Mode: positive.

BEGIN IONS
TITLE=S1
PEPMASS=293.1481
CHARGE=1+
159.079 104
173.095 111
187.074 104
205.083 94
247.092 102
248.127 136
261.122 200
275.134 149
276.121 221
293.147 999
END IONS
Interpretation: C15H21N2O4+; most likely C15H20N2O4 as [M+H]+. No structure assigned. Retention 5.0 min.
Fragment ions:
159.079 C11H11O+
173.095 C12H13O+
187.074 C12H11O2+
248.127 C14H18NO3+ (CH3NO lost)
261.122 C14H17N2O3+ (CH4O lost)
276.121 C15H18NO4+ (NH3 lost)
293.147 C15H21N2O4+ precursor
Possible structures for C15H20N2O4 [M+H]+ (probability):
Bripiodionen, CC(C)C1OC(=C2C(=O)C(CC(N)=O)N=C2O)C=CC1C 17%
Epiderstatin, CC1CC(C)C(O)=NC1=CC(=O)CC1CC(=O)N=C(O)C1 12%
other 71%

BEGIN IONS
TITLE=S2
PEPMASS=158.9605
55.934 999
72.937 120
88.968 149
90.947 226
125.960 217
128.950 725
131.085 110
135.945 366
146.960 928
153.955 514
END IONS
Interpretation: Likely inorganic or metal-containing ion. Retention 5.0 min.

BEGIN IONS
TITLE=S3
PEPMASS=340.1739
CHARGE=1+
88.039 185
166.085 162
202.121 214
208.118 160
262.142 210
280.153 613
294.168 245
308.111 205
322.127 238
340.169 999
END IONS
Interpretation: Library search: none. Formula: undetermined. Mass differences fit CH2O2 to 294.168, C2H4O2 to 280.153. Small ions: 88.039 C3H6NO2+. Retention 5.0 min.

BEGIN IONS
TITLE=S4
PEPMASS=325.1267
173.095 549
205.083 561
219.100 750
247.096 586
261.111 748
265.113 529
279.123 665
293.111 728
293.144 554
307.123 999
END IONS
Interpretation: C16H21O7+; most likely C16H20O7 as [M+H]+. No structure assigned. Retention 5.0 min.
Fragment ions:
173.095 C12H13O+
219.100 C13H15O3+
247.096 C14H15O4+ (C2H6O3 lost)
261.111 C15H17O4+ (CH2O2 + H2O lost)
279.123 C15H19O5+ (CH2O2 lost)

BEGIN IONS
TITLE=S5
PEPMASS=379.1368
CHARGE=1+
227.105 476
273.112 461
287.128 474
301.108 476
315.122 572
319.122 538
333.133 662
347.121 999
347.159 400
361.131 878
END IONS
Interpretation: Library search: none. Formula: undetermined. Mass differences fit CH2O2 + H2O to 315.122. Retention 5.0 min.

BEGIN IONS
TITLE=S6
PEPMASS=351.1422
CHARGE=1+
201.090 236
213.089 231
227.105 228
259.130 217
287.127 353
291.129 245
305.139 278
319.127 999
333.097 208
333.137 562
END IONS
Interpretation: Likely calcium adduct ion: CaC18H28O2Cl+. Retention 5.0 min.

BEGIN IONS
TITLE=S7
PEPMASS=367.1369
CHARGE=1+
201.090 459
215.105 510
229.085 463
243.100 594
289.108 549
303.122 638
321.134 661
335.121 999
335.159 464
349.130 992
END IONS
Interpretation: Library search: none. Formula: undetermined. Mass differences fit CH2O2 + H2O to 303.122. Retention 5.1 min.

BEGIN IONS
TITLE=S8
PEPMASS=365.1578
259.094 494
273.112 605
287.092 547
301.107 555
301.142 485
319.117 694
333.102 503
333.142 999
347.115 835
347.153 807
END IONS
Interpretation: C19H25O7+; most likely C19H24O7 as [M+H]+. No structure assigned. Retention 5.1 min.
Fragment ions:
273.112 C16H17O4+ (C3H8O3 lost)
287.092 C16H15O5+ (C3H10O2 lost)
301.107 C17H17O5+ (C2H8O2 lost)
301.142 C18H21O4+ (CH2O2 + H2O lost)
319.117 C17H19O6+ (C2H6O lost)

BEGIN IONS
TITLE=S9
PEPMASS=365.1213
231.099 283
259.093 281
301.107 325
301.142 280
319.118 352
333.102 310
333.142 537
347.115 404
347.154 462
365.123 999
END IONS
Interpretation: Likely calcium adduct ion: CaC16H25N2O3S+. Retention 5.1 min.

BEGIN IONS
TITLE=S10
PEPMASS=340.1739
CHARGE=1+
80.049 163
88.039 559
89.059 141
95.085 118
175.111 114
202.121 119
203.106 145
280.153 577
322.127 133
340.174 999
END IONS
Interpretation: C17H26NO6+; most likely C17H25NO6 as [M+H]+. No structure assigned. Retention 5.1 min.
Fragment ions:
80.049 C5H6N+
88.039 C3H6NO2+
89.059 C4H9O2+
95.085 C7H11+
175.111 C12H15O+
202.121 C13H16NO+
203.106 C13H15O2+
280.153 C15H22NO4+ (C2H4O2 lost)
340.174 C17H26NO6+ precursor

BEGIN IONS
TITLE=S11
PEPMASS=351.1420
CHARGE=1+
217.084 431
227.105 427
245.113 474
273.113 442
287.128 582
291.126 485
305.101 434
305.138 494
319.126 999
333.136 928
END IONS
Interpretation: Likely calcium adduct ion: CaC18H28O2Cl+. Retention 5.1 min.

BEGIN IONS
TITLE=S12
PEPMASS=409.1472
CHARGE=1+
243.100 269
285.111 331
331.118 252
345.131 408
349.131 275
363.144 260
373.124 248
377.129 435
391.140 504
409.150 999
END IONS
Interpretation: C20H25O9+; most likely C20H24O9 as [M+H]+. No structure assigned. Retention 5.2 min.
Fragment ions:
243.100 C15H15O3+
285.111 C17H17O4+
331.118 C18H19O6+ (C2H6O3 lost)
345.131 C19H21O6+ (CH2O2 + H2O lost)
363.144 C19H23O7+ (CH2O2 lost)
391.140 C20H23O8+ (H2O lost)
409.150 C20H25O9+ precursor

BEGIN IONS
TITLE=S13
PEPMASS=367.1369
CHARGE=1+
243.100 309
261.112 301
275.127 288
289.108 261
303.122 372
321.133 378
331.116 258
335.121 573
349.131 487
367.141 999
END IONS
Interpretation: C18H23O8+; most likely C18H22O8 as [M+H]+. No structure assigned. Retention 5.2 min.
Fragment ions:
243.100 C15H15O3+
261.112 C15H17O4+
275.127 C16H19O4+ (C2H4O4 lost)
289.108 C16H17O5+ (C2H6O3 lost)
303.122 C17H19O5+ (CH2O2 + H2O lost)
321.133 C17H21O6+ (CH2O2 lost)
331.116 C18H19O6+ (2 H2O lost)
367.141 C18H23O8+ precursor

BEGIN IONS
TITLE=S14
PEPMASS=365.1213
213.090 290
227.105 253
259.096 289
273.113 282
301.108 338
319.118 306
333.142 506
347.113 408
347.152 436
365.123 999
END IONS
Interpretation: C18H21O8+; most likely C18H20O8 as [M+H]+. No structure assigned. Retention 5.2 min.
Fragment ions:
213.090 C14H13O2+
227.105 C15H15O2+
259.096 C15H15O4+
273.113 C16H17O4+ (C2H4O4 lost)
301.108 C17H17O5+ (CH2O2 + H2O lost)
319.118 C17H19O6+ (CH2O2 lost)
347.113 C18H19O7+ (H2O lost)
365.123 C18H21O8+ precursor

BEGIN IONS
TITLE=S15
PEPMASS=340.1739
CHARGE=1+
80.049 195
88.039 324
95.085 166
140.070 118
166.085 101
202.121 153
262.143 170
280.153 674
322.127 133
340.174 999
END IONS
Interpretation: C17H26NO6+; most likely C17H25NO6 as [M+H]+. No structure assigned. Class: Carboxylic acids and derivatives. Retention 5.2 min.
Fragment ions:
80.049 C5H6N+
88.039 C3H6NO2+
95.085 C7H11+
140.070 C7H10NO2+
166.085 C9H12NO2+
202.121 C13H16NO+
262.143 C15H20NO3+ (C2H6O3 lost)
280.153 C15H22NO4+ (C2H4O2 lost)
340.174 C17H26NO6+ precursor

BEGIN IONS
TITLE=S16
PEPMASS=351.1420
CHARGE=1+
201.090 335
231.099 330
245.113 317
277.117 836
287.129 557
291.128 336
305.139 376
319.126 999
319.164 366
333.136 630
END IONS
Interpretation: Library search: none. Formula: undetermined. Retention 5.2 min.

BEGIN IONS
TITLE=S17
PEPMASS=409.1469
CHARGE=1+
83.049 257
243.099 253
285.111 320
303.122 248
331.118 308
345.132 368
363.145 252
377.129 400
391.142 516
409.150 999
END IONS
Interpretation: C20H25O9+; most likely C20H24O9 as [M+H]+. No structure assigned. Retention 5.3 min.
Fragment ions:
83.049 C5H7O+
285.111 C17H17O4+
303.122 C17H19O5+
331.118 C18H19O6+ (C2H6O3 lost)
345.132 C19H21O6+ (CH2O2 + H2O lost)
363.145 C19H23O7+ (CH2O2 lost)
409.150 C20H25O9+ precursor

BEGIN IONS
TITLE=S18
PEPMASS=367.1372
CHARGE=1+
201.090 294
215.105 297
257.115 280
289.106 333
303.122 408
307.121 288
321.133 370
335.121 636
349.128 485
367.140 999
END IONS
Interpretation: C18H23O8+; most likely C18H22O8 as [M+H]+. No structure assigned. Retention 5.3 min.
Fragment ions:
201.090 C13H13O2+
215.105 C14H15O2+
257.115 C16H17O3+
289.106 C16H17O5+ (C2H6O3 lost)
303.122 C17H19O5+ (CH2O2 + H2O lost)
321.133 C17H21O6+ (CH2O2 lost)
349.128 C18H21O7+ (H2O lost)
367.140 C18H23O8+ precursor

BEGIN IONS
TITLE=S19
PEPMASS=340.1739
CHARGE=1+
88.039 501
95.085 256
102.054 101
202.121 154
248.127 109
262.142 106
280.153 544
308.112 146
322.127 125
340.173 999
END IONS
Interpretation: C17H26NO6+; most likely C17H25NO6 as [M+H]+. No structure assigned. Class: Carboxylic acids and derivatives. Retention 5.3 min.
Fragment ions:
88.039 C3H6NO2+
95.085 C7H11+
102.054 C4H8NO2+
202.121 C13H16NO+
248.127 C14H18NO3+ (C3H8O3 lost)
262.142 C15H20NO3+ (C2H6O3 lost)
280.153 C15H22NO4+ (C2H4O2 lost)
340.173 C17H26NO6+ precursor

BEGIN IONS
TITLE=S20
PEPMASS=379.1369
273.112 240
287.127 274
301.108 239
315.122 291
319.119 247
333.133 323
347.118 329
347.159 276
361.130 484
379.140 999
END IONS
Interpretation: C19H23O8+; most likely C19H22O8 as [M+H]+. No structure assigned. Retention 5.3 min.
Fragment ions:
273.112 C16H17O4+
287.127 C17H19O4+ (C2H4O4 lost)
301.108 C17H17O5+ (C2H6O3 lost)
315.122 C18H19O5+ (CH2O2 + H2O lost)
319.119 C17H19O6+ (C2H4O2 lost)
333.133 C18H21O6+ (CH2O2 lost)
379.140 C19H23O8+ precursor

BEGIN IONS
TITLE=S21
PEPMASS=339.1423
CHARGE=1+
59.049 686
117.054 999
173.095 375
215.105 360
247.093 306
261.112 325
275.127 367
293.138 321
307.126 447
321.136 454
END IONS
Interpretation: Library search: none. Formula: undetermined. Mass differences fit CH2O2 to 293.138, CH2O2 + H2O to 275.127. Small ions: 117.054 C5H9O3+, 59.049 C3H7O+. Retention 5.3 min.

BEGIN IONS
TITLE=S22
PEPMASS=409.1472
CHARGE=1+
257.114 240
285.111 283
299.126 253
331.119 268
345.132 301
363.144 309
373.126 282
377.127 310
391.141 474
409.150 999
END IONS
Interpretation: C20H25O9+; most likely C20H24O9 as [M+H]+. No structure assigned. Retention 5.4 min.
Fragment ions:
285.111 C17H17O4+
299.126 C18H19O4+
331.119 C18H19O6+ (C2H6O3 lost)
345.132 C19H21O6+ (CH2O2 + H2O lost)
363.144 C19H23O7+ (CH2O2 lost)
373.126 C20H21O7+ (2 H2O lost)
409.150 C20H25O9+ precursor

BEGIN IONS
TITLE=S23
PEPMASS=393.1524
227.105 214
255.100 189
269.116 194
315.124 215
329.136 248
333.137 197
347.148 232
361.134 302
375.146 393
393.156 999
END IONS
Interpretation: C20H25O8+; most likely C20H24O8 as [M+H]+. No structure assigned. Retention 5.4 min.
Fragment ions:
227.105 C15H15O2+
255.100 C16H15O3+
269.116 C17H17O3+
315.124 C18H19O5+ (C2H6O3 lost)
329.136 C19H21O5+ (CH2O2 + H2O lost)
347.148 C19H23O6+ (CH2O2 lost)
393.156 C20H25O8+ precursor

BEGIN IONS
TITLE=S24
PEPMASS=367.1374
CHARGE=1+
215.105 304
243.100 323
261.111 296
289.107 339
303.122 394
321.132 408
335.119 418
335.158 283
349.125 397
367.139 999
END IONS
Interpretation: C18H23O8+; most likely C18H22O8 as [M+H]+. No structure assigned. Retention 5.4 min.
Fragment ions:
215.105 C14H15O2+
243.100 C15H15O3+
261.111 C15H17O4+
289.107 C16H17O5+ (C2H6O3 lost)
303.122 C17H19O5+ (CH2O2 + H2O lost)
321.132 C17H21O6+ (CH2O2 lost)
349.125 C18H21O7+ (H2O lost)
367.139 C18H23O8+ precursor

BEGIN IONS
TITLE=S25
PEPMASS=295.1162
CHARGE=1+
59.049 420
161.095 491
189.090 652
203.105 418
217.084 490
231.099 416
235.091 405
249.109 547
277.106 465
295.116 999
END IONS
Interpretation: C15H19O6+; most likely C15H18O6 as [M+H]+. No structure assigned. Retention 5.4 min.
Fragment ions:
59.049 C3H7O+
161.095 C11H13O+
189.090 C12H13O2+
203.105 C13H15O2+ (C2H4O4 lost)
217.084 C13H13O3+ (C2H6O3 lost)
277.106 C15H17O5+ (H2O lost)
295.116 C15H19O6+ precursor

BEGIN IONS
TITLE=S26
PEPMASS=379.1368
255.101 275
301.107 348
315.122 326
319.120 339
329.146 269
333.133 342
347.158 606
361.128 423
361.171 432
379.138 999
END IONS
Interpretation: Best ion formula, uncertain: C19H23O8+. Retention 5.4 min.
Fragment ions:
255.101 C16H15O3+
301.107 C17H17O5+ (C2H6O3 lost)
315.122 C18H19O5+ (CH2O2 + H2O lost)
333.133 C18H21O6+ (CH2O2 lost)
361.128 C19H21O7+ (H2O lost)
379.138 C19H23O8+ precursor

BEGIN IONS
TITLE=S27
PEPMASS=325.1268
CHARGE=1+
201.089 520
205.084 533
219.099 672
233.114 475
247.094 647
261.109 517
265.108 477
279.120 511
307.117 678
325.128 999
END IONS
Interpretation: C16H21O7+; most likely C16H20O7 as [M+H]+. No structure assigned. Retention 5.4 min.
Fragment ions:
201.089 C13H13O2+
265.108 C14H17O5+ (C2H4O2 lost)
307.117 C16H19O6+ (H2O lost)
325.128 C16H21O7+ precursor

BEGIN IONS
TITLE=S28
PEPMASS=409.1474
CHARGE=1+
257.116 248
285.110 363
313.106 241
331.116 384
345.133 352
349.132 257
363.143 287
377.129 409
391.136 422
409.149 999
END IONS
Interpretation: C20H25O9+; most likely C20H24O9 as [M+H]+. No structure assigned. Retention 5.5 min.
Fragment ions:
257.116 C16H17O3+
285.110 C17H17O4+
313.106 C18H17O5+ (C2H8O4 lost)
331.116 C18H19O6+ (C2H6O3 lost)
345.133 C19H21O6+ (CH2O2 + H2O lost)
363.143 C19H23O7+ (CH2O2 lost)
391.136 C20H23O8+ (H2O lost)
409.149 C20H25O9+ precursor

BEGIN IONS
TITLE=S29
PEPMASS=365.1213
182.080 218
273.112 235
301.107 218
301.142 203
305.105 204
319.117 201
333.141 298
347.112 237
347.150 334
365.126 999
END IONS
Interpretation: Likely calcium adduct ion: CaC16H25N2O3S+. Retention 5.5 min.

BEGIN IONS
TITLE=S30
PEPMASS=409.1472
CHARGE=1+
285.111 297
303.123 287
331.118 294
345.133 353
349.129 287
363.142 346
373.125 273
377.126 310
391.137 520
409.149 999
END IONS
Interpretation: C20H25O9+; most likely C20H24O9 as [M+H]+. No structure assigned. Retention 5.6 min.
Fragment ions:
285.111 C17H17O4+
303.123 C17H19O5+
331.118 C18H19O6+ (C2H6O3 lost)
345.133 C19H21O6+ (CH2O2 + H2O lost)
349.129 C18H21O7+ (C2H4O2 lost)
363.142 C19H23O7+ (CH2O2 lost)
373.125 C20H21O7+ (2 H2O lost)
391.137 C20H23O8+ (H2O lost)
409.149 C20H25O9+ precursor

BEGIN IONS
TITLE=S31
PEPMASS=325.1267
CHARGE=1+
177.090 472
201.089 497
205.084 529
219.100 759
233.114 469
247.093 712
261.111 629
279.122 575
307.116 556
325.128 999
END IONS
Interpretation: C16H21O7+; most likely C16H20O7 as [M+H]+. No structure assigned. Retention 5.6 min.
Fragment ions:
177.090 C11H13O2+
201.089 C13H13O2+
219.100 C13H15O3+
261.111 C15H17O4+ (CH2O2 + H2O lost)
279.122 C15H19O5+ (CH2O2 lost)
307.116 C16H19O6+ (H2O lost)
325.128 C16H21O7+ precursor

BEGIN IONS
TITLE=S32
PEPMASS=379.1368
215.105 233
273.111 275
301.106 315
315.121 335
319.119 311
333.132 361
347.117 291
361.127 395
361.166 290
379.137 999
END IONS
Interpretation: C19H23O8+; most likely C19H22O8 as [M+H]+. No structure assigned. Retention 5.6 min.
Fragment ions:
215.105 C14H15O2+
273.111 C16H17O4+
301.106 C17H17O5+ (C2H6O3 lost)
315.121 C18H19O5+ (CH2O2 + H2O lost)
333.132 C18H21O6+ (CH2O2 lost)
361.127 C19H21O7+ (H2O lost)
379.137 C19H23O8+ precursor

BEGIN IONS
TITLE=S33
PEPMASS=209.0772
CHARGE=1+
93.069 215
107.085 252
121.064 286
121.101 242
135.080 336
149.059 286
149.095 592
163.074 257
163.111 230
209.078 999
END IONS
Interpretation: Best ion formula, uncertain: C9H14NaO4+. Retention 5.7 min.
Fragment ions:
93.069 C7H9+
107.085 C8H11+
121.064 C8H9O+ (CH5NaO3 lost)
135.080 C9H11O+ (H3NaO3 lost)
149.059 C9H9O2+ (H5NaO2 lost)
209.078 C9H14NaO4+ precursor

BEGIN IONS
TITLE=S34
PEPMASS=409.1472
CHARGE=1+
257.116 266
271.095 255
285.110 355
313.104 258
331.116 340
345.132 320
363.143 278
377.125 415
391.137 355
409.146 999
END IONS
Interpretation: C20H25O9+; most likely C20H24O9 as [M+H]+. No structure assigned. Retention 5.7 min.
Fragment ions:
257.116 C16H17O3+
271.095 C16H15O4+
285.110 C17H17O4+
313.104 C18H17O5+ (C2H8O4 lost)
331.116 C18H19O6+ (C2H6O3 lost)
345.132 C19H21O6+ (CH2O2 + H2O lost)
363.143 C19H23O7+ (CH2O2 lost)
391.137 C20H23O8+ (H2O lost)
409.146 C20H25O9+ precursor

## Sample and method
Source given for the study: environmental samples
Preparation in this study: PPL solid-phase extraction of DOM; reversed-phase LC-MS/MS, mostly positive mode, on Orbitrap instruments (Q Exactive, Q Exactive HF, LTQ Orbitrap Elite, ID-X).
Sample metadata: method: laboratory 16; material: algae extract 5% in marine DOM; extract: PPL solid-phase extraction
Dataset: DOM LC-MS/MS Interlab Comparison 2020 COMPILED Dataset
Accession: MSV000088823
